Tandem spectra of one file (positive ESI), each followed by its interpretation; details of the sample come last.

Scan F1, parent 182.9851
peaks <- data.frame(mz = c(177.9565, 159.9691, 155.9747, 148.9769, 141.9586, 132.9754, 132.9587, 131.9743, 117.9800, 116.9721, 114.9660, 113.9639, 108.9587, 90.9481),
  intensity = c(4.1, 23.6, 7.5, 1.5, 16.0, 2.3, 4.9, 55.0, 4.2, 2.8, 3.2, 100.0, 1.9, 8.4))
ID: Likely inorganic or metal-containing ion. Retention time: 12 s.

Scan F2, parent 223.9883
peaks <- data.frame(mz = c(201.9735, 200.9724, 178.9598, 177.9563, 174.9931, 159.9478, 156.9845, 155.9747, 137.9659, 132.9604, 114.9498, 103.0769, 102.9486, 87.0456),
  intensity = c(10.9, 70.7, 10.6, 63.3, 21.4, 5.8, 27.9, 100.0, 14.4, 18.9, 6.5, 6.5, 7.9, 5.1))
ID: Likely inorganic or metal-containing ion. Retention time: 12 s.

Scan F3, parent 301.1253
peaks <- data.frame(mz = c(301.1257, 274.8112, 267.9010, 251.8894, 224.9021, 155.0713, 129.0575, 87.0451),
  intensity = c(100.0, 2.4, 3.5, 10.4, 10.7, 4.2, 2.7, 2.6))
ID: Ion formula probably C12H22NaO7+. This scan alone may not settle the call. Retention time: 14 s.

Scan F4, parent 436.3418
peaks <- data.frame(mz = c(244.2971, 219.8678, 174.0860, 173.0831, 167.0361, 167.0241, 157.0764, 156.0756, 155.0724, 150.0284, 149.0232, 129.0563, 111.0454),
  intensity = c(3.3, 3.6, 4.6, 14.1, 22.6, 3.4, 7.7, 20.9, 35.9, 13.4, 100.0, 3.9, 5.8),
  ann = c(NA, NA, NA, NA, NA, NA, NA, NA, NA, NA, "C8H5O3+", NA, "C6H7O2+"))
ID: Ion formula probably C26H46NO4+. Likely class: Benzene and substituted derivatives. This scan alone may not settle the call. Retention time: 13 s.

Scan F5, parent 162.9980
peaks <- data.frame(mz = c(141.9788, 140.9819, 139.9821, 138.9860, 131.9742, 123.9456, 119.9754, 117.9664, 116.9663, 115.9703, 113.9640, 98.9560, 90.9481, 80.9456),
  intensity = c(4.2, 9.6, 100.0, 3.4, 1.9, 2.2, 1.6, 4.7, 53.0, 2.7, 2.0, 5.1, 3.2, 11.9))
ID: Likely inorganic or metal-containing ion. Retention time: 12 s.

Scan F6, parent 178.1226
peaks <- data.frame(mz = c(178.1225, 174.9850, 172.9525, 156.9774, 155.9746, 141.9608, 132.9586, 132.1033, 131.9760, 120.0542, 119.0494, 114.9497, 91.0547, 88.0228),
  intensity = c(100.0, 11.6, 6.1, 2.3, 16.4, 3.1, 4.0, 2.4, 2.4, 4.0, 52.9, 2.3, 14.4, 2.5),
  ann = c("precursor", NA, NA, NA, NA, NA, NA, NA, NA, NA, "C8H7O+ (loss of C3H9N)", NA, "C7H7+ (loss of C4H9NO)", NA))
ID: Ion formula probably C11H16NO+. Retention time: 13 s.

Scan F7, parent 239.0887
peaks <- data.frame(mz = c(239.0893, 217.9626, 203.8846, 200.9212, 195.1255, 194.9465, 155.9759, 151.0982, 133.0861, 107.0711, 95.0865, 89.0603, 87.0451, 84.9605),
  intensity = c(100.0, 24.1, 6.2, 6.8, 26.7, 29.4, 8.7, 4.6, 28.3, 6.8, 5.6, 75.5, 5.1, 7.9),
  ann = c("precursor", NA, NA, NA, NA, NA, NA, NA, "C6H13O3+ (loss of C4H3NaO2)", "C4H11O3+ (loss of C6H5NaO2)", "C7H11+ (loss of C3H5NaO5)", "C4H9O2+ (loss of C6H7NaO3)", "C4H7O2+ (loss of C6H9NaO3)", NA))
ID: [M+Na]+ of C10H16O5; best candidate, uncertain: Lactone G (AA-DEG), O=C1CCCCC(=O)OCCOCCO1. This ion alone may not settle the call. Retention time: 14 s.

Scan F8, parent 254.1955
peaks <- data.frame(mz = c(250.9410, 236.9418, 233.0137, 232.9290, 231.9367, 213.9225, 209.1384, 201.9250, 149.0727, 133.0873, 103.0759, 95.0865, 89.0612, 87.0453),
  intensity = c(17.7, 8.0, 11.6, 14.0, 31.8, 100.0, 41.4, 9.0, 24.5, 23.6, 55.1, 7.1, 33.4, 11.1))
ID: Ion formula probably C11H28NO5+. Much of the strong signal is not assigned to this ion. Retention time: 15 s.

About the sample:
Sample origin: Homo sapiens
Mass spectrometer: Q Exactive
Preparation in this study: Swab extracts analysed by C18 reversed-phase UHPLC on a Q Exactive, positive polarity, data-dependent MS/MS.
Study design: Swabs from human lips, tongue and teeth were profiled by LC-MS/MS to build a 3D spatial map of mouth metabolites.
Method: C18 RP-UHPLC, Q Exactive, positive mode
Material: mouth swab
Dataset: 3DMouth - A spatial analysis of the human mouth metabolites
